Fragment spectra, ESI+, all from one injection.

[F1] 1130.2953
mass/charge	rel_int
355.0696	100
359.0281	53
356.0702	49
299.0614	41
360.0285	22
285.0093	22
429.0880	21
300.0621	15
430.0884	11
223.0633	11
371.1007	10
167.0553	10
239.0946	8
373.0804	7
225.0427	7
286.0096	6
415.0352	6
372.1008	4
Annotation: Reads as siloxane background ion. Elutes at 15.4 min.

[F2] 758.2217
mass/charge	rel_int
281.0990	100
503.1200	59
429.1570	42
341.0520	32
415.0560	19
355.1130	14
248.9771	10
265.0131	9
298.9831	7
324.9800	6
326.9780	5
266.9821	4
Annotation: Reads as siloxane background ion. This scan alone may not settle the call. Elutes at 15.5 min.

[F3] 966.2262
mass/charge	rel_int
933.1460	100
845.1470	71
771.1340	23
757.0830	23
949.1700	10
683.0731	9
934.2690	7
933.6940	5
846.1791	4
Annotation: Reads as siloxane background ion. This scan alone may not settle the call. Elutes at 15.4 min.

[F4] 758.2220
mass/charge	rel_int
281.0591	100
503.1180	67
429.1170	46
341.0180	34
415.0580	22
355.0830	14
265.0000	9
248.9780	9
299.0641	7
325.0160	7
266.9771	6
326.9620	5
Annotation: Reads as siloxane background ion. This scan alone may not settle the call. Elutes at 15.4 min.

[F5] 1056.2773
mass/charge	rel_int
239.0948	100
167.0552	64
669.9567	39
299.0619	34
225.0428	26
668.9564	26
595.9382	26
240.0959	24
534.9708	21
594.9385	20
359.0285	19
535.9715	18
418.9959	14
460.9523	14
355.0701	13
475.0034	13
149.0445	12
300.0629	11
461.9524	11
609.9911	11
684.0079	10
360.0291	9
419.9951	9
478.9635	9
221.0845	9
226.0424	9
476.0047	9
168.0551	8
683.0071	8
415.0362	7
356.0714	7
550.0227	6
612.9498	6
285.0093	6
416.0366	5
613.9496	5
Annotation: Reads as siloxane background ion. Elutes at 15.4 min.

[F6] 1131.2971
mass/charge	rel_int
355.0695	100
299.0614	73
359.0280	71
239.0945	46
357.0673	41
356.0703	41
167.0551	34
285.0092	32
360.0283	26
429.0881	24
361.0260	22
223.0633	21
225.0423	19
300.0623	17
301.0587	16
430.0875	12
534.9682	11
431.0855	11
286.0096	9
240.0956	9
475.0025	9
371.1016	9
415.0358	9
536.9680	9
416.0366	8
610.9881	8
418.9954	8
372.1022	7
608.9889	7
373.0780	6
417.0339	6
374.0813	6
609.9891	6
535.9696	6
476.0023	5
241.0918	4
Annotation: Reads as siloxane background ion. Elutes at 15.2 min.

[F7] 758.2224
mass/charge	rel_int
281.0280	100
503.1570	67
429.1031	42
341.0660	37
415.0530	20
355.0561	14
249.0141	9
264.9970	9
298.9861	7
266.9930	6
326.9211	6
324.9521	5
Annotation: Reads as siloxane background ion. This scan alone may not settle the call. Elutes at 15.2 min.

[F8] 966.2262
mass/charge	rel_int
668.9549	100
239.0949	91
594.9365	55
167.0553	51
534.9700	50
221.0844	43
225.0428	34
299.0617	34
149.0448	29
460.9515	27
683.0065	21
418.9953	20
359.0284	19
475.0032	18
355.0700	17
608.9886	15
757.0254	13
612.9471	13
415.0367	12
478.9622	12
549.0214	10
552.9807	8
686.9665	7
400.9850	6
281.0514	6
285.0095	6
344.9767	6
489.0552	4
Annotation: Reads as siloxane background ion. Elutes at 15.4 min.

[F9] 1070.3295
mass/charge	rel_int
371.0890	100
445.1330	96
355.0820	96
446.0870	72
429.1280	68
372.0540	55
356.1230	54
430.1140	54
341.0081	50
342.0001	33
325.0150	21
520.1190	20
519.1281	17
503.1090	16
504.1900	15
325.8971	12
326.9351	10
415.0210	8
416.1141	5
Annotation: Reads as siloxane background ion. This scan alone may not settle the call. Elutes at 15.4 min.

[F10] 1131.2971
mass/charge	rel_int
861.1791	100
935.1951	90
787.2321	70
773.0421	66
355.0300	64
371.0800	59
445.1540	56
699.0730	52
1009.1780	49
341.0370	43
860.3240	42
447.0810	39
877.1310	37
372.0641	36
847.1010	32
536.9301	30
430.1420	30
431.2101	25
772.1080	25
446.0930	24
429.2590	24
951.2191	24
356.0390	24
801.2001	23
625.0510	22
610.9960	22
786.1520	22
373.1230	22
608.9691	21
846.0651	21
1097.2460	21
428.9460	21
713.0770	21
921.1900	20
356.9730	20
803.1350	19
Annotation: Reads as siloxane background ion. This scan alone may not settle the call. Elutes at 15.2 min.

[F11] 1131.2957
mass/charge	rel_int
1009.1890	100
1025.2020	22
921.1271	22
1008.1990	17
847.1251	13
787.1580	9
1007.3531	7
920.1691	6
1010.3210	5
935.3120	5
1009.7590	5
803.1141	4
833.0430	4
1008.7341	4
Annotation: Reads as siloxane background ion. This scan alone may not settle the call. Elutes at 15.5 min.

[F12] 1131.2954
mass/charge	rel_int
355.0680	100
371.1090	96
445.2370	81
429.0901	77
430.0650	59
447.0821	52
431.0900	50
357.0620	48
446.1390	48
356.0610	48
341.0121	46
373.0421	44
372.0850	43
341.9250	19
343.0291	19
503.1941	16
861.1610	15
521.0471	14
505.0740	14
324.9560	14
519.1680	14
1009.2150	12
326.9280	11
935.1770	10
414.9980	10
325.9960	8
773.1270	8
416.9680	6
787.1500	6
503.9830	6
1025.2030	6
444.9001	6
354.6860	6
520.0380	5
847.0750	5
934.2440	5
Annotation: Reads as siloxane background ion. This scan alone may not settle the call. Elutes at 15.3 min.

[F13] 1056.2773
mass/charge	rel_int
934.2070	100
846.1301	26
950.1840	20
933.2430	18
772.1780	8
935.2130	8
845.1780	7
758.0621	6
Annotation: Reads as siloxane background ion. This scan alone may not settle the call. Elutes at 15.4 min.

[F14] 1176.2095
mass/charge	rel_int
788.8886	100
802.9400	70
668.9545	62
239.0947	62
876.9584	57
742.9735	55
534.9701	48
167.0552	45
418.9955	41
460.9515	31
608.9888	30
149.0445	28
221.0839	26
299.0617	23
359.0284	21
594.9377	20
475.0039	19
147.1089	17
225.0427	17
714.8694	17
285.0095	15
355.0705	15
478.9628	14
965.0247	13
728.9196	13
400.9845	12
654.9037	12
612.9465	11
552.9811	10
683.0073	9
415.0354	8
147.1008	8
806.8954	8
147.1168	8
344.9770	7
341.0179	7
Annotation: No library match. Formula: undetermined. By mass alone: 149.0445 C5H9O5+, 147.1168 C11H15+, 147.1008 C7H15O3+. Elutes at 15.5 min.

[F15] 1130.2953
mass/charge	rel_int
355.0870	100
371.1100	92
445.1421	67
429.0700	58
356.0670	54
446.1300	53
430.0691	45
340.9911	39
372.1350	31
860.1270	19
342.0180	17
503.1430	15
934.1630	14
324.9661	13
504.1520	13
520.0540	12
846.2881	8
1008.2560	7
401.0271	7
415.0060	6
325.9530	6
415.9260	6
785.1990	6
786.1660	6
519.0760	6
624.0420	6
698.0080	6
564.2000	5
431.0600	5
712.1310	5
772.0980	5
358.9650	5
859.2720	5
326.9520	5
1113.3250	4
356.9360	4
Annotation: Reads as siloxane background ion. This scan alone may not settle the call. Elutes at 15.4 min.

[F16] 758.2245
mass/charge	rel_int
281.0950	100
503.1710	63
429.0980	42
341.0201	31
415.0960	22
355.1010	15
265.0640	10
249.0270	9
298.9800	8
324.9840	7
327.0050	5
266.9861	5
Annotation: Reads as siloxane background ion. This scan alone may not settle the call. Elutes at 15.1 min.

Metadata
Organism or sample type: Komagataella phaffii
Mass spectrometer: Orbitrap ID-X
Sample metadata: material: yeast cells; method: reverse phase, positive mode, MSn (MS3) on Orbitrap ID-X
Dataset: Komagataella phaffii lipids RP IDX
MassIVE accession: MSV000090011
